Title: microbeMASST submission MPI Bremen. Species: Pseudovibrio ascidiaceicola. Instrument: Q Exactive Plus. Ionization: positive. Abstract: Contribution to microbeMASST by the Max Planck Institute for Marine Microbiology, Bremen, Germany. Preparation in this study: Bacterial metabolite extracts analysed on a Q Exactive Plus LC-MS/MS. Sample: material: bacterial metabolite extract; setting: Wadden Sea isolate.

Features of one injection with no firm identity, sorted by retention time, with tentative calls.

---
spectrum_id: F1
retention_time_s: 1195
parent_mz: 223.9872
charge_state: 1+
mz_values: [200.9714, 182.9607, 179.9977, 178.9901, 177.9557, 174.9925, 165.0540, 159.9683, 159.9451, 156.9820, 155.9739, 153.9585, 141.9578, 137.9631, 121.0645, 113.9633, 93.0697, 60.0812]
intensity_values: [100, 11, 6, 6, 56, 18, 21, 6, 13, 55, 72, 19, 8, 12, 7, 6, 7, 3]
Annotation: Likely inorganic or metal-containing ion.

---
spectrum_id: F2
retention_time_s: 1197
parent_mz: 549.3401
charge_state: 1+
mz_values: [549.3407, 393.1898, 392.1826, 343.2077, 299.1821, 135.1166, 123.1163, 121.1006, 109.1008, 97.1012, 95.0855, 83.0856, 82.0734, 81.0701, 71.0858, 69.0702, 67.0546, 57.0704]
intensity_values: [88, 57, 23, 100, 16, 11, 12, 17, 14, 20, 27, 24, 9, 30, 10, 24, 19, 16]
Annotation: Low-mass fragments fit 135.1166 C10H15+, 123.1163 C9H15+, 121.1006 C9H13+, 109.1008 C8H13+, 97.1012 C7H13+, 95.0855 C7H11+, 83.0856 C6H11+, 81.0701 C6H9+, 71.0858 C5H11+, 69.0702 C5H9+, 67.0546 C5H7+, 57.0704 C4H9+.

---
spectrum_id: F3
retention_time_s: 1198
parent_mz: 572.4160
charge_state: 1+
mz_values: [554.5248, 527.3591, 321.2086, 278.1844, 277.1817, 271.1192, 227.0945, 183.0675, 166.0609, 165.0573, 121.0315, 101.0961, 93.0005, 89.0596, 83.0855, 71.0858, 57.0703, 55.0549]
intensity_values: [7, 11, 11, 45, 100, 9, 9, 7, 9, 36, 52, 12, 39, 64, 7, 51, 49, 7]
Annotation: Precursor loses C2H7N to 527.3591. Low-mass fragments fit 101.0961 C6H13O+, 89.0596 C4H9O2+, 83.0855 C6H11+, 71.0858 C5H11+, 57.0703 C4H9+. Often a marker: 89.0596 (polyethylene glycol unit); isomers are possible.

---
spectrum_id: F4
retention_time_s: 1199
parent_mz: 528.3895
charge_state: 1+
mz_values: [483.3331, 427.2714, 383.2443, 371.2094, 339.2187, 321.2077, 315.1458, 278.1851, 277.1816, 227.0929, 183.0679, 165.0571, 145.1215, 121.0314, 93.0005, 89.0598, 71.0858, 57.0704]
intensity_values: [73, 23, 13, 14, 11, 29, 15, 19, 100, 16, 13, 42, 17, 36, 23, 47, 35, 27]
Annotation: Precursor loses C2H7N to 483.3331. Low-mass fragments fit 89.0598 C4H9O2+, 71.0858 C5H11+, 57.0704 C4H9+. Often a marker: 89.0598 (polyethylene glycol unit); isomers are possible.

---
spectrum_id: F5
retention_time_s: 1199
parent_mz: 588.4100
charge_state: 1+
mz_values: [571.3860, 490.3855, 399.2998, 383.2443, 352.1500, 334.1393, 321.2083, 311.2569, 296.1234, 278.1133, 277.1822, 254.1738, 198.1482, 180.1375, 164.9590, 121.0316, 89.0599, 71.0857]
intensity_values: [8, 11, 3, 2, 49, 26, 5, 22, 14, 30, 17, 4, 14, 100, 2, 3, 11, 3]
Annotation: Tentative composition C28H62NO9S+. A better scan would help confirm this.
Fragment ions: 89.0599 C4H9O2+; 180.1375 C11H18NO+; 198.1482 C11H20NO2+; 277.1822 C14H29O3S+; 311.2569 C19H35O3+; 321.2083 C16H33O4S+; 571.3860 C28H59O9S+ loss of NH3

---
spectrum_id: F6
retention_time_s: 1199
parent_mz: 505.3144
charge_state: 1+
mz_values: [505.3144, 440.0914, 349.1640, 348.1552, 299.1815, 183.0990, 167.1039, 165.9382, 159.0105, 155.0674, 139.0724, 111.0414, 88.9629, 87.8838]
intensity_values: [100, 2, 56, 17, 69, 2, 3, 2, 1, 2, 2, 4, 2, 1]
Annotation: Tentative composition C24H50NaO7S+.
Fragment ions: 111.0414 C4H8NaO2+; 167.1039 C8H16NaO2+; 299.1815 C14H28NaO5+; 349.1640 C14H30NaO6S+ loss of C10H20O; 505.3144 precursor

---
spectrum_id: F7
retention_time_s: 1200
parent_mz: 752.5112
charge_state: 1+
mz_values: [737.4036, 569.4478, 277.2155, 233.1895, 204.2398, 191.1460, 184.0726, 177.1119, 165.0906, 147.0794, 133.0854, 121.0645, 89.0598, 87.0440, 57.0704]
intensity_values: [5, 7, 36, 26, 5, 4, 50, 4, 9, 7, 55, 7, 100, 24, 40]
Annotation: Low-mass fragments fit 133.0854 C6H13O3+, 121.0645 C8H9O+, 89.0598 C4H9O2+, 87.0440 C4H7O2+, 57.0704 C4H9+. Often a marker: 133.0854 (polyethylene glycol unit), 89.0598 (polyethylene glycol unit); isomers are possible.

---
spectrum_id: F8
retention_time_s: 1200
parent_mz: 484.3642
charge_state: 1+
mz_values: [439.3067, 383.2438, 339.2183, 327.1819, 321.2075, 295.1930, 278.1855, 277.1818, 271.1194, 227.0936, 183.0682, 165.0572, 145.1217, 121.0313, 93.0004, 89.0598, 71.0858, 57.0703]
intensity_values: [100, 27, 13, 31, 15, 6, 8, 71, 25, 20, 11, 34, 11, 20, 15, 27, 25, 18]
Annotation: Precursor loses C2H7N to 439.3067. Low-mass fragments fit 145.1217 C8H17O2+, 89.0598 C4H9O2+, 71.0858 C5H11+, 57.0703 C4H9+. Often a marker: 89.0598 (polyethylene glycol unit); isomers are possible.

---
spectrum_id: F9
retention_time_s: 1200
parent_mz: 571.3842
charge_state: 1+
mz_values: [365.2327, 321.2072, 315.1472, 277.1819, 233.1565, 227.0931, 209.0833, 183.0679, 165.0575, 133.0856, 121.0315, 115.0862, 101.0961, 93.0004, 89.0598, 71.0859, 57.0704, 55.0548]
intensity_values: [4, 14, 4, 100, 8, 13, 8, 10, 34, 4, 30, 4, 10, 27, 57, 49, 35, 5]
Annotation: Tentative composition C28H59O9S+. Another ion of the same compound would help confirm this.
Fragment ions: 55.0548 C4H7+; 57.0704 C4H9+; 71.0859 C5H11+; 89.0598 C4H9O2+; 93.0004 C2H5O2S+; 101.0961 C6H13O+; 121.0315 C4H9O2S+; 165.0575 C6H13O3S+; 183.0679 C6H15O4S+; 209.0833 C8H17O4S+; 233.1565 C12H25O2S+; 277.1819 C14H29O3S+

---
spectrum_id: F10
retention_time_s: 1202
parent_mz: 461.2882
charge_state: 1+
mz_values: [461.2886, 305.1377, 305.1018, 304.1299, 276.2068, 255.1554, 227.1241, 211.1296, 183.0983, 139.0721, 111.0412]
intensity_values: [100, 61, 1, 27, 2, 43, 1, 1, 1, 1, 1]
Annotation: Tentative composition C22H46NaO6S+.
Fragment ions: 255.1554 C12H24NaO4+; 305.1377 C12H26NaO5S+ loss of C10H20O; 461.2886 precursor

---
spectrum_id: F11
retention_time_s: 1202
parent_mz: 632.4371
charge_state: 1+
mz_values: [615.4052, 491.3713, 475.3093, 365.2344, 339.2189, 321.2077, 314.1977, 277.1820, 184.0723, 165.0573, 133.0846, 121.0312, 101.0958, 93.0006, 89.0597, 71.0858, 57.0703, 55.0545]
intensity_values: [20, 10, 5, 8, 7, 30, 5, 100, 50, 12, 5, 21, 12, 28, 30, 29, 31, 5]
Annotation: Low-mass fragments fit 101.0958 C6H13O+, 89.0597 C4H9O2+, 71.0858 C5H11+, 57.0703 C4H9+, 55.0545 C4H7+. Often a marker: 89.0597 (polyethylene glycol unit); isomers are possible.

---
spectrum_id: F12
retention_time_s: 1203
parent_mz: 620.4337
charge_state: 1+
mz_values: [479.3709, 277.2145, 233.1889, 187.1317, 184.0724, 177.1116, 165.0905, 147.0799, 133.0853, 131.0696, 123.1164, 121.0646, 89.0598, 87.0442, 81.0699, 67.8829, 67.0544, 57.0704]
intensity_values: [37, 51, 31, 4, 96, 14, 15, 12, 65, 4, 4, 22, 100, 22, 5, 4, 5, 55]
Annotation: Low-mass fragments fit 133.0853 C6H13O3+, 121.0646 C8H9O+, 89.0598 C4H9O2+, 87.0442 C4H7O2+, 81.0699 C6H9+. Often a marker: 133.0853 (polyethylene glycol unit), 89.0598 (polyethylene glycol unit); isomers are possible.

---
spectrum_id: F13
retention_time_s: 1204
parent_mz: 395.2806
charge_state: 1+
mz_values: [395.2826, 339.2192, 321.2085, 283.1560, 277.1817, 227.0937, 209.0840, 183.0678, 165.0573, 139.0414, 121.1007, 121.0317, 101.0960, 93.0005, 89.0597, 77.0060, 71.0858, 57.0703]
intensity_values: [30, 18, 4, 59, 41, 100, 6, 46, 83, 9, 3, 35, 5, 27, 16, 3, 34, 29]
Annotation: Tentative formulas, best first: C20H43O5S+ 0.21. Precursor loses C4H8 to 339.2192. Low-mass fragments fit 89.0597 C4H9O2+, 71.0858 C5H11+, 57.0703 C4H9+. Often a marker: 89.0597 (polyethylene glycol unit); isomers are possible.

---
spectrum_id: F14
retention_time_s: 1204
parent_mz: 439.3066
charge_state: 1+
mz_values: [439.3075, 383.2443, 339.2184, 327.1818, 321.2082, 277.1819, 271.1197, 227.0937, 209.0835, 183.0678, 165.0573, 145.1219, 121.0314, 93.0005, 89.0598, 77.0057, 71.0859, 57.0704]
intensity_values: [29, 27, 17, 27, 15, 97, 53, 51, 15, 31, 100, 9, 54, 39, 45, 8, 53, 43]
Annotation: Tentative formulas, best first: C22H47O6S+ 0.12. Precursor loses C4H8 to 383.2443. Low-mass fragments fit 145.1219 C8H17O2+, 89.0598 C4H9O2+, 71.0859 C5H11+. Often a marker: 89.0598 (polyethylene glycol unit); isomers are possible.

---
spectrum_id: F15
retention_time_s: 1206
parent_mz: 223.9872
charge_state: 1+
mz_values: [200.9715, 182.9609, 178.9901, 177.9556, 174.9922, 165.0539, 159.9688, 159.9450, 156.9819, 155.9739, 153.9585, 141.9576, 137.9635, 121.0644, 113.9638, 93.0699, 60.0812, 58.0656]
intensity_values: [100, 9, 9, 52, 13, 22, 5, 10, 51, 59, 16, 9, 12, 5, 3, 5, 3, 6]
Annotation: Likely inorganic or metal-containing ion.

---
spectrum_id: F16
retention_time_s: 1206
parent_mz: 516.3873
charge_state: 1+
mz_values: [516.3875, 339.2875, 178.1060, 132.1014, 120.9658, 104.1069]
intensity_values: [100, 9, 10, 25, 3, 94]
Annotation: Likely LDGCC 18:1, CCCCCCCCC=CCCCCCCCC(=O)OCC(O)COC(OCC[N+](C)(C)C)C(=O)[O-] or a close isomer (C28H53NO7, [M+H]+).
Chance of each structure for C28H53NO7 [M+H]+: LDGCC 18:1, CCCCCCCCC=CCCCCCCCC(=O)OCC(O)COC(OCC[N+](C)(C)C)C(=O)[O-], p=31%; not listed, p=69%
Fragment ions: 104.1069 C5H14NO+; 132.1014 C6H14NO2+; 339.2875 C21H39O3+ loss of C7H15NO4; 516.3875 precursor

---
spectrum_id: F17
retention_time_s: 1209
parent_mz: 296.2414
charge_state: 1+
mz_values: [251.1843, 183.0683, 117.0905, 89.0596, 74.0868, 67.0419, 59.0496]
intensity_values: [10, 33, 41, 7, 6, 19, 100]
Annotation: Tentative composition C14H34NO5+.
Chance of each structure for C14H30O5 [M+NH4]+: CCOCC(C)OCC(C)OCC(C)OCC(C)O, p=27%; 2-[2-[2-(2-ethoxypropoxy)propoxy]propoxy]propan-1-ol, CCOC(C)COC(C)COC(C)COC(C)CO, p=8%; CCOCCCOCCCOCCCOCCCO (in silico), p=3%; not listed, p=62%
Fragment ions: 59.0496 C3H7O+; 89.0596 C4H9O2+; 117.0905 C6H13O2+ loss of C8H21NO3; 251.1843 C12H27O5+ loss of C2H7N

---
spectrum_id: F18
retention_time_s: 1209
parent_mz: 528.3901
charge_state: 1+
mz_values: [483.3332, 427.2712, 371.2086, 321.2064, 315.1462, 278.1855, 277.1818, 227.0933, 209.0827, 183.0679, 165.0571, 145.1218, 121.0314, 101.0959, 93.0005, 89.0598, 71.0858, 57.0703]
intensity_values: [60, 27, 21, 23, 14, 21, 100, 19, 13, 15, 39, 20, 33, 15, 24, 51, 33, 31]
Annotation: Precursor loses C2H7N to 483.3332. Low-mass fragments fit 145.1218 C8H17O2+, 101.0959 C6H13O+, 89.0598 C4H9O2+, 71.0858 C5H11+, 57.0703 C4H9+. Often a marker: 89.0598 (polyethylene glycol unit); isomers are possible.

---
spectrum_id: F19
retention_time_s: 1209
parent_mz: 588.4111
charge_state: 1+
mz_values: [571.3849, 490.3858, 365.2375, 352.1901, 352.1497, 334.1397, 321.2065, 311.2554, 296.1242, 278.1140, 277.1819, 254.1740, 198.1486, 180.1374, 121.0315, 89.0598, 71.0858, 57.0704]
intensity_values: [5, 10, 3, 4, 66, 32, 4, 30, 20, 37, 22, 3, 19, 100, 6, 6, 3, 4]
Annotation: Tentative composition C28H62NO9S+. A better scan would help confirm this.

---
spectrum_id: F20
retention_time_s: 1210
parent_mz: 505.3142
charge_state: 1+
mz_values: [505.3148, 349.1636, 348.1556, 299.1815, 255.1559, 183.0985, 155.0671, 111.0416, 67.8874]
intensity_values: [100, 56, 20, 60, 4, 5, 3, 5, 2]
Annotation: Tentative composition C24H50NaO7S+.
Fragment ions: 111.0416 C4H8NaO2+; 155.0671 C6H12NaO3+; 183.0985 C8H16NaO3+; 255.1559 C12H24NaO4+; 299.1815 C14H28NaO5+; 349.1636 C14H30NaO6S+ loss of C10H20O; 505.3148 precursor

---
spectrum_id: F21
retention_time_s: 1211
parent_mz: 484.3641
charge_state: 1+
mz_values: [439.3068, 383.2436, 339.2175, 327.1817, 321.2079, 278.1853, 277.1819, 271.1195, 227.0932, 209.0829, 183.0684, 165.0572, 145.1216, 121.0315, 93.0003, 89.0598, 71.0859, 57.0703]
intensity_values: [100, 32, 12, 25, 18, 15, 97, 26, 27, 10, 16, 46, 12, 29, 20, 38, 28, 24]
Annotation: Precursor loses C2H7N to 439.3068. Low-mass fragments fit 89.0598 C4H9O2+, 71.0859 C5H11+, 57.0703 C4H9+. Often a marker: 89.0598 (polyethylene glycol unit); isomers are possible.

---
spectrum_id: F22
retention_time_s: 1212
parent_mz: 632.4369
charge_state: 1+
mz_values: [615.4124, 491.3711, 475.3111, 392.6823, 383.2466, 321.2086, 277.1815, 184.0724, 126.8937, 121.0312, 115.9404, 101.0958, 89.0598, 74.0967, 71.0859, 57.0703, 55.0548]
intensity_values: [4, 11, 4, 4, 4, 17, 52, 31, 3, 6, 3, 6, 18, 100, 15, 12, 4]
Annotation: Low-mass fragments fit 101.0958 C6H13O+, 89.0598 C4H9O2+, 74.0967 C4H12N+, 71.0859 C5H11+, 57.0703 C4H9+. Often a marker: 89.0598 (polyethylene glycol unit); isomers are possible.

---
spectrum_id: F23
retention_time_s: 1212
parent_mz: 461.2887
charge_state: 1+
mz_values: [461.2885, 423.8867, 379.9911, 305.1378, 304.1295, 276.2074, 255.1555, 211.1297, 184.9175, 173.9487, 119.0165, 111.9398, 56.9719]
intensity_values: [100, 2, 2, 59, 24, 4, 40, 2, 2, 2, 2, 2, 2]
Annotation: Tentative composition C22H46NaO6S+.
Fragment ions: 211.1297 C10H20NaO3+; 255.1555 C12H24NaO4+; 305.1378 C12H26NaO5S+ loss of C10H20O; 461.2885 precursor

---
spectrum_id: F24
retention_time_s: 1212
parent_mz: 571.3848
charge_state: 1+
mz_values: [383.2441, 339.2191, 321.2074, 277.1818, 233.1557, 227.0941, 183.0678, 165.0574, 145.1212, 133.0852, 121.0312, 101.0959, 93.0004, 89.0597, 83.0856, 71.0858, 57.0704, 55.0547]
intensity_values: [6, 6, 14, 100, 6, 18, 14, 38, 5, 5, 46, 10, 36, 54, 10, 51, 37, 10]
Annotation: Low-mass fragments fit 101.0959 C6H13O+, 89.0597 C4H9O2+, 83.0856 C6H11+, 71.0858 C5H11+, 57.0704 C4H9+, 55.0547 C4H7+. Often a marker: 89.0597 (polyethylene glycol unit); isomers are possible.

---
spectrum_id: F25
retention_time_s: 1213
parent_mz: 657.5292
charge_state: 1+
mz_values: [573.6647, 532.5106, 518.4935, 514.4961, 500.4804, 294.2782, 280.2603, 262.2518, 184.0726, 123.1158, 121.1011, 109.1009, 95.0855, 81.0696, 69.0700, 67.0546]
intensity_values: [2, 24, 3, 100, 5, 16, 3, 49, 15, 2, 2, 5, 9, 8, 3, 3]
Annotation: Tentative composition C37H74N2O5P+.
Chance of each structure for C37H73N2O5P [M+H]+: CCCCCCCCCC=CCCC=CC(O)C(COP(=O)(O)CCN)NC(=O)CCCCCCCCCCCCCCCC (in silico), p=16%; not listed, p=84%
Fragment ions: 81.0696 C6H9+; 95.0855 C7H11+; 109.1009 C8H13+; 184.0726 C5H15NO4P+; 262.2518 C18H32N+; 294.2782 C19H36NO+; 500.4804 C34H62NO+ loss of C3H12NO4P; 514.4961 C35H64NO+ loss of C2H10NO4P
